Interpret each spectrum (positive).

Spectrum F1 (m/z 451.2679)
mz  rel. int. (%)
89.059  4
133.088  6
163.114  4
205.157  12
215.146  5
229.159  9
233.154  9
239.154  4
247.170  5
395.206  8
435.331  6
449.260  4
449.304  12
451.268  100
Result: Mass differences fit C4H8 to 395.206. Low-mass fragments fit 89.059 C4H9O2+. Possible markers: 89.059 (polyethylene glycol unit). Retention time: 7.8 min.

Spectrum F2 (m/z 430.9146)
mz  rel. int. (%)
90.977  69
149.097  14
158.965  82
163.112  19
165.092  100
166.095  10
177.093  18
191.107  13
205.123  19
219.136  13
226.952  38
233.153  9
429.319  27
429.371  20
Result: Probably not a sample metabolite as such: salt cluster ion, C6O6F9Na4+. Retention time: 10.2 min.

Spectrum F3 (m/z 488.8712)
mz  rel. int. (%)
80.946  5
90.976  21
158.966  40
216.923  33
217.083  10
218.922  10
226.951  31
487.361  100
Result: Likely inorganic or metal-containing ion. Retention time: 10.7 min.

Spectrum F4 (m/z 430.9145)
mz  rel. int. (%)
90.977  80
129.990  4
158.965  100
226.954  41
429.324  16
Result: Likely inorganic or metal-containing ion. Retention time: 10.5 min.

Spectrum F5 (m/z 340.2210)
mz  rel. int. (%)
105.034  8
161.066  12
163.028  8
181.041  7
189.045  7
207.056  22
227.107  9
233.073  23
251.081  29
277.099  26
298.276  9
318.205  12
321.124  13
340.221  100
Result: Unassigned. Retention time: 7.4 min.

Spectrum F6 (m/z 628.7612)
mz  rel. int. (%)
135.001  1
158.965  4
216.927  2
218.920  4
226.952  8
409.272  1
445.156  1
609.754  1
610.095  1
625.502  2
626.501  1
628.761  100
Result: Likely inorganic or metal-containing ion. Retention time: 10.7 min.

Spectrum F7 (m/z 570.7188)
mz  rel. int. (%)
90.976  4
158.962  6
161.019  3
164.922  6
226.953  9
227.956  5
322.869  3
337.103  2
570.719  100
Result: Likely inorganic or metal-containing ion. Retention time: 10.1 min.

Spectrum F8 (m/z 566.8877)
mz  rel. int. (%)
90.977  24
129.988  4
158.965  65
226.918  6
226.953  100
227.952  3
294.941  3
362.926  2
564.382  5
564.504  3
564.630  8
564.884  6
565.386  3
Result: Likely inorganic or metal-containing ion. Retention time: 10.4 min.

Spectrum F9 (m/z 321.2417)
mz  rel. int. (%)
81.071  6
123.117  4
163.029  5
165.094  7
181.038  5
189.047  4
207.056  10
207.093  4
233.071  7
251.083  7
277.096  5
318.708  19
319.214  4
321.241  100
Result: Composition C18H34NaO3+; not identified further. Another ion of the same compound would help confirm this. Retention time: 7.3 min.

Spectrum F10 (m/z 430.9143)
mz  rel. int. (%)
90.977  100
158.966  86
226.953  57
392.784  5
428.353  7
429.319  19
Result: Likely inorganic or metal-containing ion. Retention time: 10.5 min.

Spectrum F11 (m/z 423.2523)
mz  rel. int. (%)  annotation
134.985  12  C3H4O4P+
152.996  51  C3H6O5P+
162.980  34  C4H4O5P+
180.991  100  C4H6O6P+
181.994  4
199.001  14  C4H8O7P+
237.054  4
Result: Tentatively dibutyl 2-dibutoxyphosphorylbutanedioate, CCCCOC(=O)CC(C(=O)OCCCC)P(=O)(OCCCC)OCCCC (C20H39O7P, [M+H]+). Likely class: Organic phosphonic acids and derivatives. Retention time: 7.5 min.
Candidates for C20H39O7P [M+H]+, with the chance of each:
64% dibutyl 2-dibutoxyphosphorylbutanedioate, CCCCOC(=O)CC(C(=O)OCCCC)P(=O)(OCCCC)OCCCC
36% other

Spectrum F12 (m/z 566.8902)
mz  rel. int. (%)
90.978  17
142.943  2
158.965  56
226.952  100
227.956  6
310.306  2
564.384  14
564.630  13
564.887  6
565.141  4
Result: Likely inorganic or metal-containing ion. Retention time: 10.4 min.

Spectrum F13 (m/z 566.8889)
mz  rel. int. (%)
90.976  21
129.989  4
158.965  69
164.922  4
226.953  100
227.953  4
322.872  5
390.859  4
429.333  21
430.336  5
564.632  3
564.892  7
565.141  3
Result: Likely inorganic or metal-containing ion. Retention time: 10.1 min.

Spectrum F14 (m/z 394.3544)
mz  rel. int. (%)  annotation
85.103  36  C6H13+
89.060  100
133.087  91
149.012  11
151.099  31
177.112  17
195.124  79  C8H19O5+
251.087  13
285.180  35
303.188  91
321.194  11
337.209  66
338.210  16
377.327  13  C21H45O5+
Result: C21H48NO5+; most likely C21H44O5 as [M+NH4]+. No structure assigned. Likely class: Organooxygen compounds. This scan alone may not settle the call. Retention time: 7.7 min.
Candidates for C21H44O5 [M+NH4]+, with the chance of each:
12% 2-[2-[2-(2-tridecoxyethoxy)ethoxy]ethoxy]ethanol, CCCCCCCCCCCCCOCCOCCOCCOCCO
6% 2-[2-[2-(2-tridecan-7-yloxyethoxy)ethoxy]ethoxy]ethanol, CCCCCCC(CCCCCC)OCCOCCOCCOCCO
4% CCCCCCCCCCCC(C)OCCOCCOCCOCCO (in silico)
78% other

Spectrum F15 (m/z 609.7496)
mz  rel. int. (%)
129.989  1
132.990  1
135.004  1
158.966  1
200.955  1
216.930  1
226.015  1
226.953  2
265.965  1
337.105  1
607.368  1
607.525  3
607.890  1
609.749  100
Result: Likely inorganic or metal-containing ion. This scan alone may not settle the call. Retention time: 10.5 min.

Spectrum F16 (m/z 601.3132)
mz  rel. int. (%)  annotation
179.069  15  C8H12NaO3+
259.037  15
315.099  41
316.100  5
443.183  5  C19H33NaO8P+
471.177  9  C20H33NaO9P+
499.244  11  C23H41NaO8P+
501.261  5
527.240  14  C24H41NaO9P+
528.245  5
545.251  16  C24H43NaO10P+
546.253  6
599.412  4
601.313  100  precursor
Result: C28H51NaO10P+; most likely C28H51O10P as [M+Na]+. No structure assigned. Retention time: 8.2 min.

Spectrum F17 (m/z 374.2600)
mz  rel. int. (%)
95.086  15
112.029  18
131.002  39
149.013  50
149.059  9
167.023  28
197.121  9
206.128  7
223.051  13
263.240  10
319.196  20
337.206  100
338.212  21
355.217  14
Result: Low-mass fragments fit 95.086 C7H11+. Retention time: 7.6 min.

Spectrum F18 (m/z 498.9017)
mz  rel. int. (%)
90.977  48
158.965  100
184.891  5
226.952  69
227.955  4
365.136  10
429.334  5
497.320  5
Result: Probably not a sample metabolite as such: salt cluster ion, C7H3O10F6Na6+. Retention time: 10.2 min.

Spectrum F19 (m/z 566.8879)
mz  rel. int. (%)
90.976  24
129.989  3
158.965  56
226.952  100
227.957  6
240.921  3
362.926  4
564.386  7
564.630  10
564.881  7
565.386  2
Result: Likely inorganic or metal-containing ion. Retention time: 10.3 min.

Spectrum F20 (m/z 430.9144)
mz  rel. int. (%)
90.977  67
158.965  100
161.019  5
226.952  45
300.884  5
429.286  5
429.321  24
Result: Probably not a sample metabolite as such: salt cluster ion, C6H6O12Na7+. Retention time: 10.0 min.

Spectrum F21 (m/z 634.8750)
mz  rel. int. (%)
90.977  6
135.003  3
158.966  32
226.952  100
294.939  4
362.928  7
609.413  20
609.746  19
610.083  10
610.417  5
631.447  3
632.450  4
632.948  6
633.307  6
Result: Likely inorganic or metal-containing ion. Retention time: 10.6 min.

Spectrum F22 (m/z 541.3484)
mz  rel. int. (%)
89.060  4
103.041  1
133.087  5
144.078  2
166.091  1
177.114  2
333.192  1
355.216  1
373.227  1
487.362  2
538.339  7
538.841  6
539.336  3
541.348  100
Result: Low-mass fragments fit 133.087 C6H13O3+, 89.060 C4H9O2+. Possible markers: 133.087 (polyethylene glycol unit), 89.060 (polyethylene glycol unit). Retention time: 7.3 min.

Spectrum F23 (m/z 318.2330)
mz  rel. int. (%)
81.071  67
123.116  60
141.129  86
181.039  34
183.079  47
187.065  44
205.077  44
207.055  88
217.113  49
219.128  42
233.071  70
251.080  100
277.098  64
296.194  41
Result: Low-mass fragments fit 141.129 C9H17O+, 81.071 C6H9+. Retention time: 7.4 min.

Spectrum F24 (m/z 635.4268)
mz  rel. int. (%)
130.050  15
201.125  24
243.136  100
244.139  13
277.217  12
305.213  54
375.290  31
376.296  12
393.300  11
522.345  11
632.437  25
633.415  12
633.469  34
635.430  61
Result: Low-mass fragments fit 130.050 C5H8NO3+. Retention time: 8.3 min.

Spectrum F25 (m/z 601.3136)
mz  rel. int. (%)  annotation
177.029  3  C4H11NaO4P+
179.070  11
259.036  15
315.099  38
316.099  5
471.175  8  C20H33NaO9P+
499.247  10
501.260  4
527.241  14  C24H41NaO9P+
528.241  5
545.250  19  C24H43NaO10P+
546.253  4
599.415  8
601.313  100  precursor
Result: C28H51NaO10P+; most likely C28H51O10P as [M+Na]+. No structure assigned. Retention time: 8.2 min.

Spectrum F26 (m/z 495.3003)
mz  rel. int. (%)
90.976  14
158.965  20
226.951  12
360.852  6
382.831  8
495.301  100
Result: Ion formula probably C29H45NaO3P+. Another ion of the same compound would help confirm this. Retention time: 9.3 min.

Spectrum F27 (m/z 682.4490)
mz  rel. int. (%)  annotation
109.102  20  C8H13+
138.057  22  C7H8NO2+
189.165  30  C14H21+
201.165  15  C15H21+
203.181  38  C15H23+
265.118  59
337.107  48  C20H17O5+
365.138  100  C22H21O5+
366.143  23
405.354  38  C30H45+
406.357  14
423.365  24  C30H47O+
527.391  34  C37H51O2+
528.394  14
Result: Ion formula probably C44H60NO5+. Retention time: 9.0 min.

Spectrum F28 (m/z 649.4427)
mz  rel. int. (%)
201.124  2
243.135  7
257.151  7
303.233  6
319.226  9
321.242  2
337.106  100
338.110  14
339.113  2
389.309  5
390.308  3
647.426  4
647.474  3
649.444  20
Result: Candidate ion formulas, none certain: C36H61N2O8+ 0.16. Retention time: 8.7 min.

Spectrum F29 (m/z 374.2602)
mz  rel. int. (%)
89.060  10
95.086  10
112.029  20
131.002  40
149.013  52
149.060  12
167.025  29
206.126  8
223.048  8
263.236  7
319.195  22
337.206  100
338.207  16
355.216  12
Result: Low-mass fragments fit 95.086 C7H11+, 89.060 C4H9O2+. Retention time: 7.5 min.

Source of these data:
Organism: Homo sapiens
Mass spectrometer: impact
Study design: Fecal metabolomics of children and adolescents with type 1 diabetes compared with healthy controls. Stool extracts were analysed by untargeted LC-MS/MS, with solvent, resuspension and no-injection blanks and standard mixes as controls.
Run details: clinical group: healthy; method: C18 reverse phase, positive ESI, Bruker Maxis Impact; material: feces; extract: methanol-water (1:1)
Project: SEED Grants - - Fecal
